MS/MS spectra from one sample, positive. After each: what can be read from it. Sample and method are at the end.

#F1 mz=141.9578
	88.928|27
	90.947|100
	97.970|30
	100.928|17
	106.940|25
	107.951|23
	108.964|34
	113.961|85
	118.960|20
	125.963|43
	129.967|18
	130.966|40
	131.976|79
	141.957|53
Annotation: Reads as inorganic or metal-containing ion. Retention 600 s.

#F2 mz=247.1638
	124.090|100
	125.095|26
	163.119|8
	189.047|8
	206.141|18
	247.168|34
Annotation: The ion is C12H19N6+. A better scan would help confirm this. Retention 594 s.

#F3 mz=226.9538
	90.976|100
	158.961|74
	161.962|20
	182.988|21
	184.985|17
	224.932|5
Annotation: Reads as inorganic or metal-containing ion. Retention 595 s.

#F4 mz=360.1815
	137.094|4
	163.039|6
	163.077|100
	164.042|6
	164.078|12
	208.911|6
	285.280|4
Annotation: Best ion formula, uncertain: C20H26NO5+. A better scan would help confirm this. Much of the strong signal is not assigned to this ion. Retention 579 s.

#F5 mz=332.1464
	101.059|10 (C5H9O2+)
	105.037|7
	149.029|12
	149.061|100 (C9H9O2+)
	150.953|4
	152.096|9
	226.228|10
	239.218|5
	261.102|9
	271.022|7
	271.145|7
Annotation: The ion is C18H22NO5+. A better scan would help confirm this. Retention 562 s.
Chance of each structure for C18H18O5 [M+NH4]+: Diethylene glycol dibenzoate, O=C(OCCOCCOC(=O)c1ccccc1)c1ccccc1 0.30 | something else 0.70

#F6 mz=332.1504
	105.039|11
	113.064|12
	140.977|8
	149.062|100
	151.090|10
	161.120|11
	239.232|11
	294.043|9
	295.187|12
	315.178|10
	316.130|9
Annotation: The ion is C18H22NO5+. A better scan would help confirm this. Much of the strong signal is not assigned to this ion. Retention 559 s.

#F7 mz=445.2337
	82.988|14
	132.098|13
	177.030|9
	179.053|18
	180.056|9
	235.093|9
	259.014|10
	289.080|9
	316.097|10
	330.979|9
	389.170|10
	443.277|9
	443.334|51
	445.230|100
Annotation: Best ion formula, uncertain: C20H39NaO7P+. A better scan would help confirm this. Retention 565 s.

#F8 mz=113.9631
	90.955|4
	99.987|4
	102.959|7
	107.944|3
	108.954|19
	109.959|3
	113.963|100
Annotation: Reads as inorganic or metal-containing ion. A better scan would help confirm this. Retention 600 s.

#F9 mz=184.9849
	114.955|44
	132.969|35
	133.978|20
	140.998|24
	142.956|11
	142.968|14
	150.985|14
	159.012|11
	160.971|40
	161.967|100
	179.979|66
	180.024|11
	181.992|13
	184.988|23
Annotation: Reads as inorganic or metal-containing ion. A better scan would help confirm this. Retention 598 s.

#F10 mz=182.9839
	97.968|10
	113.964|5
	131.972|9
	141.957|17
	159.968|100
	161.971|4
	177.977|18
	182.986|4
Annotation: Reads as inorganic or metal-containing ion. Retention 600 s.

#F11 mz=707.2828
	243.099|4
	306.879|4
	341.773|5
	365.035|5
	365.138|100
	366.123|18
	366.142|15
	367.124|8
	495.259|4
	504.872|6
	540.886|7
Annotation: Tentatively Di(propylene glycol) dibenzoate, CC(COCC(C)OC(=O)c1ccccc1)OC(=O)c1ccccc1 (C20H22O5, [2M+Na]+). Another ion of the same compound would help confirm this. Retention 596 s.

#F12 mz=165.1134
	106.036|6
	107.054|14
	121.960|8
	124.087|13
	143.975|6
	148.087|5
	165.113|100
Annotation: Best ion formula, uncertain: C8H13N4+. A better scan would help confirm this. Retention 597 s.

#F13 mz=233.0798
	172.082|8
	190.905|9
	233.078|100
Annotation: Best ion formula, uncertain: C11H14NaO4+. Another ion of the same compound would help confirm this. Retention 585 s.

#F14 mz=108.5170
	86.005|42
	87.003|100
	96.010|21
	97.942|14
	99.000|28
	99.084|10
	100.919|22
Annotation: Reads as inorganic or metal-containing ion. A better scan would help confirm this. Retention 600 s.

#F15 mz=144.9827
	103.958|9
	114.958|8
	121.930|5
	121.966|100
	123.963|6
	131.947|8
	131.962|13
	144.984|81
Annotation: Reads as inorganic or metal-containing ion. Retention 597 s.

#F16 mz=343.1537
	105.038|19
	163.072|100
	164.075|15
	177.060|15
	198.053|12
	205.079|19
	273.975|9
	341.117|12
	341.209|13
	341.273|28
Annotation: The ion is C20H23O5+. A better scan would help confirm this. Much of the strong signal is not assigned to this ion. Retention 588 s.

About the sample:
Instrument: maXis
Run type: blank
Method: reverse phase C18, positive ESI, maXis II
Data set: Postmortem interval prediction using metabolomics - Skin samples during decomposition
